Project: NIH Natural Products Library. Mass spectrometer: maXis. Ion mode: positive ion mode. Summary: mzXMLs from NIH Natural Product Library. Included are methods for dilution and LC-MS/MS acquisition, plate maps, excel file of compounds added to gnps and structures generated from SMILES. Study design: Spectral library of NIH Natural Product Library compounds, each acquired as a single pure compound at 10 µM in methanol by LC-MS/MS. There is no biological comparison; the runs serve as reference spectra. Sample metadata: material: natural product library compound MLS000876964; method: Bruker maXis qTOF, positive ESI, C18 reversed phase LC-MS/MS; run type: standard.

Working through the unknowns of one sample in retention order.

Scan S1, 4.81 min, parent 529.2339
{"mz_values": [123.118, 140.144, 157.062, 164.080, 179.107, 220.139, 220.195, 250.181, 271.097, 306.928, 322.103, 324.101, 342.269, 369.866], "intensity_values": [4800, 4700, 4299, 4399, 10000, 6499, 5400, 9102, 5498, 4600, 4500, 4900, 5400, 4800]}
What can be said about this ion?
Fragments with one fitting formula: 140.144 C9H18N+, 123.118 C9H15+.

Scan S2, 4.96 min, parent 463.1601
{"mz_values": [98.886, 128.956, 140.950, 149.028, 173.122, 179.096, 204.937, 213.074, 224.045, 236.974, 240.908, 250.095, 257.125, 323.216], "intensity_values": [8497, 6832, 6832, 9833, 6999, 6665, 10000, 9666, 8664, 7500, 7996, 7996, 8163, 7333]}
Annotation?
Ion formula probably C24H28KN2O5+. This ion alone may not settle the call.

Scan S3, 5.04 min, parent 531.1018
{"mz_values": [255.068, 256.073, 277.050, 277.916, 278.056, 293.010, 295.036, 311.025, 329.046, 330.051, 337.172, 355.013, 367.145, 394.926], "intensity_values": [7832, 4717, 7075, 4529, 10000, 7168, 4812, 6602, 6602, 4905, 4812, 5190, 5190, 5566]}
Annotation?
Tentatively Chrysin, O=c1cc(-c2ccccc2)oc2cc(O)cc(O)c12 (C15H10O4, [2M+Na]+). This ion alone may not settle the call. Estimated probability 0.51.
Fragment ions: m/z 255.068 C15H11O4+

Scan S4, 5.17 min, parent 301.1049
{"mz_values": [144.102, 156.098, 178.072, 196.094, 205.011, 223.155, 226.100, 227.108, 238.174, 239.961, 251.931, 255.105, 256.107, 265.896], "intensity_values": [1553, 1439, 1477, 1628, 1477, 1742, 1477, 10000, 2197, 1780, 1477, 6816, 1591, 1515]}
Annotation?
Ion C17H17O5+, likely [M+H]+ of C17H16O5; structure open. Estimated probability 0.79.
Chance of each structure for C17H16O5 [M+H]+: 0.38 Cc1oc2c(C)c3oc(=O)c(CC(=O)O)c(C)c3cc2c1C; 0.30 Cc1oc2c(c(C)cc3oc(=O)c(CC(=O)O)c(C)c32)c1C; 0.32 not listed
Fragment ions: m/z 255.105 C16H15O3+ (loss of CH2O2); m/z 227.108 C15H15O2+ (loss of C2H2O3)

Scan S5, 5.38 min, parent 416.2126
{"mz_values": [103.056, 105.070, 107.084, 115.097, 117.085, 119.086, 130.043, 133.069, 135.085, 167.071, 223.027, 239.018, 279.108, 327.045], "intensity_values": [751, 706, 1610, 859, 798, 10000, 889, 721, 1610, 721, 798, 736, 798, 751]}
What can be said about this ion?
Ion formula probably C22H32NaO6+. The selected precursor is its M+1 isotope peak. Estimated probability 0.69.

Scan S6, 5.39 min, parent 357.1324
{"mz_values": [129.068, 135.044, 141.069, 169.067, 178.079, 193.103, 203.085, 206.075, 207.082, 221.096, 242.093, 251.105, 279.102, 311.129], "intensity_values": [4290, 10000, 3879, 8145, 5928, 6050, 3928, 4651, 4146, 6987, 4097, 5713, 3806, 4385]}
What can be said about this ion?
Ion formula probably C20H21O6+. Estimated probability 0.83.
Fragment ions: m/z 311.129 C19H19O4+ (loss of CH2O2); m/z 279.102 C18H15O3+ (loss of C2H6O3); m/z 251.105 C17H15O2+; m/z 221.096 C16H13O+; m/z 207.082 C15H11O+; m/z 203.085 C16H11+; m/z 193.103 C15H13+; m/z 169.067 C12H9O+; m/z 141.069 C11H9+; m/z 135.044 C8H7O2+

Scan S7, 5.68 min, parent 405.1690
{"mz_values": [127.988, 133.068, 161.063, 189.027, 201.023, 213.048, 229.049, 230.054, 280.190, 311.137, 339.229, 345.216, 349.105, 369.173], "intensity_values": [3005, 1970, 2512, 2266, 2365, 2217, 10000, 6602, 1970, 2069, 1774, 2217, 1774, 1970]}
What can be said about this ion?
Ion formula probably C25H25O5+. This scan alone may not settle the call. Some main peaks are unassigned, so the spectrum may be mixed.

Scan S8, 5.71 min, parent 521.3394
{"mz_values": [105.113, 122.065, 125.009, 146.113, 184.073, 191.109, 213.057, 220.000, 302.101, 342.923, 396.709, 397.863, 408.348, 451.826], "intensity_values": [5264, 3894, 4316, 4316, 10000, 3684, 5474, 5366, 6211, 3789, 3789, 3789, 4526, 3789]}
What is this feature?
Ion formula probably C26H51NO7P+. The selected precursor is its M+1 isotope peak.
